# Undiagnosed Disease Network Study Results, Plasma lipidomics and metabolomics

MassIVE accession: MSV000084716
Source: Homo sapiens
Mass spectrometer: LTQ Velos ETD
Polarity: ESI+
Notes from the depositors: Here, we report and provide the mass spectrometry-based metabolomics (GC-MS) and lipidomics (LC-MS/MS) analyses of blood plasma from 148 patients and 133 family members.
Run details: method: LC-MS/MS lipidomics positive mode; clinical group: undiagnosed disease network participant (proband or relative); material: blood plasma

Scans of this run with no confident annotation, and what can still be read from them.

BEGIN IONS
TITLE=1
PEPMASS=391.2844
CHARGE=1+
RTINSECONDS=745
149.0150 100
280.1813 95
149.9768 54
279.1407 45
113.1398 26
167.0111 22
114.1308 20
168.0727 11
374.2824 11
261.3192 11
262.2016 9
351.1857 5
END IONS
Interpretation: Tentative composition C24H39O4+. This scan alone may not settle the call. Some main peaks are unassigned, so the spectrum may be mixed.

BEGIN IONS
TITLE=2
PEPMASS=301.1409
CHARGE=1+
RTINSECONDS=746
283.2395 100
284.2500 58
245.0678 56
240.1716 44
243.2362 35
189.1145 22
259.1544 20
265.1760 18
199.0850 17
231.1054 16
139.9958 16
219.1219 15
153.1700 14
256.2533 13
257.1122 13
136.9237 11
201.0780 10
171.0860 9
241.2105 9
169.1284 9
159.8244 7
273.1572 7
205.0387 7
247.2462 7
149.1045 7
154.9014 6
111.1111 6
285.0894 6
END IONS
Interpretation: Tentative composition C16H22NaO4+. This scan alone may not settle the call. Some main peaks are unassigned, so the spectrum may be mixed.

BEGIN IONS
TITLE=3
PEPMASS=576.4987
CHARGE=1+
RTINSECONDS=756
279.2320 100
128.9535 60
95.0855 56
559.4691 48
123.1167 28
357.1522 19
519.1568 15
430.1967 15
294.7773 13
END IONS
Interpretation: Tentative composition C36H66NO4+. Estimated probability 0.51.
Fragment ions: m/z 95.0855 C7H11+ | m/z 123.1167 C9H15+ | m/z 279.2320 C18H31O2+

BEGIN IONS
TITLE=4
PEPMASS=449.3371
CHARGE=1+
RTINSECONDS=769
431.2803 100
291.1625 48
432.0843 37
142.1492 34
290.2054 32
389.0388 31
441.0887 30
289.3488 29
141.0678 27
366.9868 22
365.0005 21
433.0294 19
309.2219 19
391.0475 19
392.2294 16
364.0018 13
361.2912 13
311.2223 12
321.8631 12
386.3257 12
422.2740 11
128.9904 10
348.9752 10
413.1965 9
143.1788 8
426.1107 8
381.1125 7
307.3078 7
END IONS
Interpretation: Tentative composition C26H45N2O4+. This scan alone may not settle the call. Some main peaks are unassigned, so the spectrum may be mixed.

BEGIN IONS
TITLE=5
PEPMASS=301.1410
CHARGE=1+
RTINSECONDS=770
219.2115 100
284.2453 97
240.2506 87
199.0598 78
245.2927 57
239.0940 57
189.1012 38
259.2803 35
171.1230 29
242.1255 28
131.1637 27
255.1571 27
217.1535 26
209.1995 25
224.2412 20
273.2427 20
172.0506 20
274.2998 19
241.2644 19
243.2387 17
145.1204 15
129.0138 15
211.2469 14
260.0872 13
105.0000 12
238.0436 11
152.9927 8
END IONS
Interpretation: Composition C16H22NaO4+; not identified further. Another ion of the same compound would help confirm this. Some main peaks are unassigned, so the spectrum may be mixed.

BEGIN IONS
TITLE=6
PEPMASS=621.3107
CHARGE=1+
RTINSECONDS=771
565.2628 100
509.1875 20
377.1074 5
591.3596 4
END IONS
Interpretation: Composition C33H51O7P2+; not identified further. This scan alone may not settle the call.

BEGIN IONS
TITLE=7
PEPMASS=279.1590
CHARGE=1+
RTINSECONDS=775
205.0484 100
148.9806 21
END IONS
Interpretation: Composition C16H23O4+; not identified further. This scan alone may not settle the call. Some main peaks are unassigned, so the spectrum may be mixed.

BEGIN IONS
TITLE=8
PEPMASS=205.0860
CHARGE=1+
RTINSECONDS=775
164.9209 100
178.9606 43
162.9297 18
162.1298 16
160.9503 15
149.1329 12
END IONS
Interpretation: Likely inorganic or metal-containing ion. Estimated probability 0.80.

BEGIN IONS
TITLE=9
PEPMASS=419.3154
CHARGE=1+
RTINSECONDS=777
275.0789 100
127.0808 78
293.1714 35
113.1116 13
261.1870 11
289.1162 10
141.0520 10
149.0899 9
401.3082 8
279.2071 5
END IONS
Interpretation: Tentative composition C26H43O4+. This scan alone may not settle the call. Some main peaks are unassigned, so the spectrum may be mixed.

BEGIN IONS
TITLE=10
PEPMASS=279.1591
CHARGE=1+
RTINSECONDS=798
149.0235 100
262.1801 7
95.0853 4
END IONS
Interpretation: C16H23O4+; most likely C16H22O4 as [M+H]+. No structure assigned. Likely class: Benzene and substituted derivatives. Estimated probability 0.97.
Ranked candidates for C16H22O4 [M+H]+: Dibutyl phthalate, CCCCOC(=O)c1ccccc1C(=O)OCCCC, p=0.30 | Diisobutyl phthalate, CC(C)COC(=O)c1ccccc1C(=O)OCC(C)C, p=0.11 | MEHP, CCCCC(CC)COC(=O)c1ccccc1C(=O)O, p=0.07 | Octyl hydrogen phthalate, CCCCCCCCOC(=O)c1ccccc1C(=O)O, p=0.05 | none of these, p=0.47
Fragment ions: m/z 95.0853 C7H11+ (loss of C9H12O4) | m/z 149.0235 C8H5O3+ (loss of C8H18O)

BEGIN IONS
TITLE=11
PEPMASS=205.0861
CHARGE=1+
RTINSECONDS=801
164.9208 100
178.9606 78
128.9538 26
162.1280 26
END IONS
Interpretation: Likely inorganic or metal-containing ion. This scan alone may not settle the call. Estimated probability 0.78.

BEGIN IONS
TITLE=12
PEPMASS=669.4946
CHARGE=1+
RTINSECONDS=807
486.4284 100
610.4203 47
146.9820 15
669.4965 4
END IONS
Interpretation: Tentatively the lipid SM 30:1;O2 (C35H71N2O6P, [M+Na]+). Estimated probability 0.54.
Fragment ions: m/z 146.9820 C2H5NaO4P+ | m/z 486.4284 C30H57NNaO2+ (loss of C5H14NO4P) | m/z 610.4203 C32H62NNaO6P+ (loss of C3H9N) | m/z 669.4965 C35H71N2NaO6P+ (precursor)

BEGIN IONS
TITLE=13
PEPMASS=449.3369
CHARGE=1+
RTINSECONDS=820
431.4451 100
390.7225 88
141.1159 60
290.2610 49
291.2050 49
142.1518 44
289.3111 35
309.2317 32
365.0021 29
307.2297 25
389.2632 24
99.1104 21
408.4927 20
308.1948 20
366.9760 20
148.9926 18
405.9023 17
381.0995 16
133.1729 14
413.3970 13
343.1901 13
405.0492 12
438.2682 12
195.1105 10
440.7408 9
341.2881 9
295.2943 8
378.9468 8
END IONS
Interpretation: Tentative composition C26H45N2O4+. This scan alone may not settle the call. Some main peaks are unassigned, so the spectrum may be mixed.

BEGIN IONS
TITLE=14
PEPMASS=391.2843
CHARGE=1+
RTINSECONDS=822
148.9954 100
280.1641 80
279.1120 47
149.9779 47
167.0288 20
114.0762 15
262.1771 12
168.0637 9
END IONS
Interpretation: Tentative composition C24H39O4+. This scan alone may not settle the call. Some main peaks are unassigned, so the spectrum may be mixed.

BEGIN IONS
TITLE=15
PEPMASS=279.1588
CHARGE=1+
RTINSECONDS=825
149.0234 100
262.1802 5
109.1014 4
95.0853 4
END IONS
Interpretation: C16H23O4+; most likely C16H22O4 as [M+H]+. No structure assigned. Likely class: Benzene and substituted derivatives. Estimated probability 0.97.
Ranked candidates for C16H22O4 [M+H]+: Dibutyl phthalate, CCCCOC(=O)c1ccccc1C(=O)OCCCC, p=0.30 | Diisobutyl phthalate, CC(C)COC(=O)c1ccccc1C(=O)OCC(C)C, p=0.11 | MEHP, CCCCC(CC)COC(=O)c1ccccc1C(=O)O, p=0.07 | Octyl hydrogen phthalate, CCCCCCCCOC(=O)c1ccccc1C(=O)O, p=0.05 | none of these, p=0.47
Fragment ions: m/z 95.0853 C7H11+ (loss of C9H12O4) | m/z 109.1014 C8H13+ (loss of C8H10O4) | m/z 149.0234 C8H5O3+ (loss of C8H18O)

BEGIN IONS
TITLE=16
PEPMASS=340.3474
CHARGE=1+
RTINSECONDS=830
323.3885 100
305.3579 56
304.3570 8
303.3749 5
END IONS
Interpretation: Tentative composition C22H44NO+. The selected precursor is its M+2 isotope peak.

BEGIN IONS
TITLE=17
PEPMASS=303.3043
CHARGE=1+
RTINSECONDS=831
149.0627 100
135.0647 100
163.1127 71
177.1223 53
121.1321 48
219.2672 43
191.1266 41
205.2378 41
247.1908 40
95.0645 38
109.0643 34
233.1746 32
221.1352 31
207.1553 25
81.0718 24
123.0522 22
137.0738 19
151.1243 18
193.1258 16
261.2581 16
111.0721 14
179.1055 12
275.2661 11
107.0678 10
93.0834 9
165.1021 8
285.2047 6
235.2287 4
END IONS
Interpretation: Composition C22H39+; not identified further. This scan alone may not settle the call. Some main peaks are unassigned, so the spectrum may be mixed.

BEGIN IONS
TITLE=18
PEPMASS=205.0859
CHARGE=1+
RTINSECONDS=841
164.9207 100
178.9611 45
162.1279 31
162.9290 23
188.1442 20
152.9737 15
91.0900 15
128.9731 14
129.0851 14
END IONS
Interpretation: Likely inorganic or metal-containing ion. This scan alone may not settle the call. Estimated probability 0.78.

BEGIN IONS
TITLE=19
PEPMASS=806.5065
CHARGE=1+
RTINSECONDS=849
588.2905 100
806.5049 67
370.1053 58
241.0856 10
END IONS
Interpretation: Tentative composition C48H69N3NaO6+. This scan alone may not settle the call.
